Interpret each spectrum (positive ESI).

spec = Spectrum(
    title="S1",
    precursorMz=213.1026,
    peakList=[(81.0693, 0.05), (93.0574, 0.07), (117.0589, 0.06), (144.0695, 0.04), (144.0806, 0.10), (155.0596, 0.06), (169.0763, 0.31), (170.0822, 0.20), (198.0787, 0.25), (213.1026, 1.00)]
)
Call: Ion C13H13N2O+, likely [M+H]+ of C13H12N2O; structure open. This scan alone may not settle the call. Retention 25.8 min.
Possible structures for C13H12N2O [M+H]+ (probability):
- Harmine, COc1ccc2c(c1)[nH]c1c(C)nccc12: 30%
- 6-Methoxyharman, COc1ccc2[nH]c3c(C)nccc3c2c1: 15%
- not listed: 55%
Peaks:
- m/z 213.1026 precursor
- m/z 198.0787 C12H10N2O+•
- m/z 169.0763 C11H9N2+
- m/z 155.0596 C10H7N2+
- m/z 144.0806 C10H10N+
- m/z 93.0574 C6H7N+•
- m/z 81.0693 C6H9+

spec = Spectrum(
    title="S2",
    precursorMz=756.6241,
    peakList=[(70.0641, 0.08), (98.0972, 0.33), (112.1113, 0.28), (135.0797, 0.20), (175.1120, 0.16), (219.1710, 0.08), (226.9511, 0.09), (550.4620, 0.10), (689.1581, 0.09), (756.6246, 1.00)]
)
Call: By mass alone: 98.0972 C6H12N+. Retention 25.8 min.

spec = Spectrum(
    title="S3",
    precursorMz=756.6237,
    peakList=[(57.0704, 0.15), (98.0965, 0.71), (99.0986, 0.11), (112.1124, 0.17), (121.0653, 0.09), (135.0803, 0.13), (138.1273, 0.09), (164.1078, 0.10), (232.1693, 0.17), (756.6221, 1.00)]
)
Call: By mass alone: 164.1078 C10H14NO+, 138.1273 C9H16N+, 135.0803 C9H11O+, 121.0653 C8H9O+, 112.1124 C7H14N+, 98.0965 C6H12N+, 57.0704 C4H9+. Retention 25.8 min.

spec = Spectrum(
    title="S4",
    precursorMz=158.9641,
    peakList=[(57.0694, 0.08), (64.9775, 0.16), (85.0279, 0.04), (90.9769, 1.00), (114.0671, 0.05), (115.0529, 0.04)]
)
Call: Likely inorganic or metal-containing ion. Retention 25.8 min.

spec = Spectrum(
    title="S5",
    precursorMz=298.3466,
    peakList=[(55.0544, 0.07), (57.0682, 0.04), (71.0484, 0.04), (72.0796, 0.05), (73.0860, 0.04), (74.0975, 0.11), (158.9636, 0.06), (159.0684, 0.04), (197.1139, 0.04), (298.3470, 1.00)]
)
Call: The ion is C20H44N+. Retention 25.8 min.

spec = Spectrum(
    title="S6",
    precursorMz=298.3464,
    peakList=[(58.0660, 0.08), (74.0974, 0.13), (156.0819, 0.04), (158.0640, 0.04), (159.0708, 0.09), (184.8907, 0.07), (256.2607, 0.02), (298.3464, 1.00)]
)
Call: Best ion formula, uncertain: C20H44N+. Retention 25.8 min.

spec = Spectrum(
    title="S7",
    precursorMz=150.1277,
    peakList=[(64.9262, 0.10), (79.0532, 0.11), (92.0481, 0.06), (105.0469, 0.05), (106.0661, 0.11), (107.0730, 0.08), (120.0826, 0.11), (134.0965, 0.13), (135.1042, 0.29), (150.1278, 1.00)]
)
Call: The ion is C10H16N+. This scan alone may not settle the call. Retention 25.8 min.
Peaks:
- m/z 150.1278 precursor
- m/z 135.1042 C9H13N+•
- m/z 134.0965 C9H12N+
- m/z 107.0730 C7H9N+•
- m/z 106.0661 C7H8N+

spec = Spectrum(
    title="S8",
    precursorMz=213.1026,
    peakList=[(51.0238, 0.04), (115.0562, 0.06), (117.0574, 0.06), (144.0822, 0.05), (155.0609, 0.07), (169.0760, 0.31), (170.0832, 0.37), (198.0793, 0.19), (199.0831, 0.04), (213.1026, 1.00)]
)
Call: Ion C13H13N2O+, likely [M+H]+ of C13H12N2O; structure open. This scan alone may not settle the call. Retention 25.8 min.
Possible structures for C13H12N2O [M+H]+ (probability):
- Harmine, COc1ccc2c(c1)[nH]c1c(C)nccc12: 30%
- 6-Methoxyharman, COc1ccc2[nH]c3c(C)nccc3c2c1: 15%
- not listed: 55%
Peaks:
- m/z 213.1026 precursor
- m/z 198.0793 C12H10N2O+•
- m/z 170.0832 C11H10N2+•
- m/z 169.0760 C11H9N2+
- m/z 155.0609 C10H7N2+
- m/z 117.0574 C8H7N+•
- m/z 51.0238 C4H3+

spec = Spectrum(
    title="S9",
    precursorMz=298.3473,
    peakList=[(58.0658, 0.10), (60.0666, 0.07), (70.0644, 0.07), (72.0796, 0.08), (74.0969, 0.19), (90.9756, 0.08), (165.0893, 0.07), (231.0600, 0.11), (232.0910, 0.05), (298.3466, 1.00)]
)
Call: The ion is C20H44N+. Retention 25.8 min.

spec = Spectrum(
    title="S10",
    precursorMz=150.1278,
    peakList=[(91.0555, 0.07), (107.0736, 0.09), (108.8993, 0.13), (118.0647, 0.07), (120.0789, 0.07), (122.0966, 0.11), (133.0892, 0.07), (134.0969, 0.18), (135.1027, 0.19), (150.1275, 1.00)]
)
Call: The ion is C10H16N+. This scan alone may not settle the call. Retention 25.8 min.

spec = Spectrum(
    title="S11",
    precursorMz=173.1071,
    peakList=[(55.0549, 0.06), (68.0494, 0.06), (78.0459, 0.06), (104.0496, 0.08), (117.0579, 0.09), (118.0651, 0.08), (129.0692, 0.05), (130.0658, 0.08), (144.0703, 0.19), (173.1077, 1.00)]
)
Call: Best ion formula, uncertain: C11H13N2+. Class: Diazanaphthalenes. Retention 25.8 min.
Peaks:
- m/z 173.1077 precursor
- m/z 130.0658 C9H8N+
- m/z 129.0692 C10H9+
- m/z 118.0651 C8H8N+
- m/z 117.0579 C8H7N+•
- m/z 104.0496 C7H6N+
- m/z 78.0459 C6H6+•
- m/z 68.0494 C4H6N+
- m/z 55.0549 C4H7+

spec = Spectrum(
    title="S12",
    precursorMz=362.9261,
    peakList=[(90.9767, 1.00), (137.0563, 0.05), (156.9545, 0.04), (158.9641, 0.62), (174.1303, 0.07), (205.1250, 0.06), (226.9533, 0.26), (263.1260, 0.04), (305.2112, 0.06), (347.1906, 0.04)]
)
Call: Likely inorganic or metal-containing ion. Retention 25.8 min.

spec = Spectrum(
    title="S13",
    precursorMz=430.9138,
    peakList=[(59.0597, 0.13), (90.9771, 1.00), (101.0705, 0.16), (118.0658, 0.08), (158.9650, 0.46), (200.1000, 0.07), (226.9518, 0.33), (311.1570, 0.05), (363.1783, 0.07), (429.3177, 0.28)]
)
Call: Likely inorganic or metal-containing ion. Retention 25.8 min.

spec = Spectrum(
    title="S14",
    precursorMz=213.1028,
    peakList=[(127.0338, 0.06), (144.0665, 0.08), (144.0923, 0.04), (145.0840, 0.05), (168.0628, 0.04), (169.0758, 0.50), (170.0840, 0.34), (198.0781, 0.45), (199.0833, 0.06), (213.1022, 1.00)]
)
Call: Ion C13H13N2O+, likely [M+H]+ of C13H12N2O; structure open. This scan alone may not settle the call. Retention 25.8 min.
Possible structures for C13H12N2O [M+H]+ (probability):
- Harmine, COc1ccc2c(c1)[nH]c1c(C)nccc12: 27%
- 6-Methoxyharman, COc1ccc2[nH]c3c(C)nccc3c2c1: 14%
- not listed: 59%
Peaks:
- m/z 213.1022 precursor
- m/z 198.0781 C12H10N2O+•
- m/z 170.0840 C11H10N2+•
- m/z 169.0758 C11H9N2+

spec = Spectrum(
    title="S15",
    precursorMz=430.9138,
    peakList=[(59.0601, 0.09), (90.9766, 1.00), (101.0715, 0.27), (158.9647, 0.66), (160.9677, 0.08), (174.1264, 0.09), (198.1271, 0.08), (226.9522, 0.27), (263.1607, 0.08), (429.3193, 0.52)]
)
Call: Likely inorganic or metal-containing ion. Retention 25.8 min.

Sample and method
Species: Pseudomonas aeruginosa
Mass spectrometer: timsTOF Pro
Study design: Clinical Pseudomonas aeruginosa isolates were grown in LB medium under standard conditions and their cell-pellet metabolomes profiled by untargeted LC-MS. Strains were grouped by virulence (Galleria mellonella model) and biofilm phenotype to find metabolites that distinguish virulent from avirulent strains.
Sample: strain: isolate CH4528; extract: methanol; method: reversed-phase C18 LC-MS, ESI positive, timsTOF Pro; material: bacterial cell pellet; time: grown to OD600 about 2; medium: LB medium
Title: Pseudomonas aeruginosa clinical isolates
